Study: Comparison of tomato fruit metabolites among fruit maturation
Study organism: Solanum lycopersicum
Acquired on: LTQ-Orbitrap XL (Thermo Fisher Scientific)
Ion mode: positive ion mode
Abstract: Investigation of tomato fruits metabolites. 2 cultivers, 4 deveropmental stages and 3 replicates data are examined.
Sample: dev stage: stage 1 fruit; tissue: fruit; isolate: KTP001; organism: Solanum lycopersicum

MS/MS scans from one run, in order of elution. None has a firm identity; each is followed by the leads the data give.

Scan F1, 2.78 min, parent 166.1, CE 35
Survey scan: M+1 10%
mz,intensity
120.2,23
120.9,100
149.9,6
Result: Tentative composition C9H12NO2+. This spectrum alone may not be enough to confirm it.

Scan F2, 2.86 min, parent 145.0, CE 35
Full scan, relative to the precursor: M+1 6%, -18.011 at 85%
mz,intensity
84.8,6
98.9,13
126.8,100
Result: Tentative composition C6H9O4+. This spectrum alone may not be enough to confirm it.

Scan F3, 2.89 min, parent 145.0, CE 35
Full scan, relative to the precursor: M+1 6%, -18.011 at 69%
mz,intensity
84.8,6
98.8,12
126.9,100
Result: Tentative composition C6H9O4+. This spectrum alone may not be enough to confirm it.

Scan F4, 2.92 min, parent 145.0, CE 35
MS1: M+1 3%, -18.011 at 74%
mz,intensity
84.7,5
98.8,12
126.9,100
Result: Tentative composition C6H9O4+. This spectrum alone may not be enough to confirm it.

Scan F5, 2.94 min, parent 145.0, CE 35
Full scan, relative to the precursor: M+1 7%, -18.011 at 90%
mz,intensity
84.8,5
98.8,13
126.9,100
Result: Tentative composition C6H9O4+. This spectrum alone may not be enough to confirm it.

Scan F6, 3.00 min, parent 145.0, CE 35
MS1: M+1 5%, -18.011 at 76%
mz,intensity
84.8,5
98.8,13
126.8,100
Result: Tentative composition C6H9O4+. This spectrum alone may not be enough to confirm it.

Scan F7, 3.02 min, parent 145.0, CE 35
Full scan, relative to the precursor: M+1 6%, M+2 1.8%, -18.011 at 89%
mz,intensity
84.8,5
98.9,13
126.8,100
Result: Tentative composition C6H9O4+. This spectrum alone may not be enough to confirm it.

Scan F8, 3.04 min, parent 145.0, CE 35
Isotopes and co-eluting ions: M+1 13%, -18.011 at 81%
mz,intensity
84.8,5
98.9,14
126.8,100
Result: Tentative composition C6H9O4+. This spectrum alone may not be enough to confirm it.

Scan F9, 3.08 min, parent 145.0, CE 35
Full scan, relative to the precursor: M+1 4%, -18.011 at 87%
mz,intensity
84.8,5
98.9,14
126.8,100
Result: Tentative composition C6H9O4+. This spectrum alone may not be enough to confirm it.

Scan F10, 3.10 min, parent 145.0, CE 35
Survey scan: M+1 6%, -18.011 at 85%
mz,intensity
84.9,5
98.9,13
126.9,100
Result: Tentative composition C6H9O4+. This spectrum alone may not be enough to confirm it.

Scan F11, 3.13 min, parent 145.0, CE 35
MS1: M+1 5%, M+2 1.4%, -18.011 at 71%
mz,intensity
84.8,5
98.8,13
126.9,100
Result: Tentative composition C6H9O4+. This spectrum alone may not be enough to confirm it.

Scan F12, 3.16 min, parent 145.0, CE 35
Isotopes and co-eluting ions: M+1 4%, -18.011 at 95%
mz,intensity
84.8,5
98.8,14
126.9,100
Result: Tentative composition C6H9O4+. This spectrum alone may not be enough to confirm it.

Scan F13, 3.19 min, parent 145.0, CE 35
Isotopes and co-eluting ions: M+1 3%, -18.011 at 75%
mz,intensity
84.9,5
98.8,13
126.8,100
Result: Tentative composition C6H9O4+. This spectrum alone may not be enough to confirm it.

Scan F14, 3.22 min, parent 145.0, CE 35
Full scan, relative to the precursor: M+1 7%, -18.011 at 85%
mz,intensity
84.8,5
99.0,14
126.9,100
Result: Tentative composition C6H9O4+. This spectrum alone may not be enough to confirm it.

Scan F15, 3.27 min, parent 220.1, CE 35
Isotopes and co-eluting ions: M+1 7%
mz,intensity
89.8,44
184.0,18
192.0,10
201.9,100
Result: Tentative composition C9H18NO5+. This spectrum alone may not be enough to confirm it.

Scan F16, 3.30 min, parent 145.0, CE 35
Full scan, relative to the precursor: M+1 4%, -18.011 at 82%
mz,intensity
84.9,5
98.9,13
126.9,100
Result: Tentative composition C6H9O4+. This spectrum alone may not be enough to confirm it.
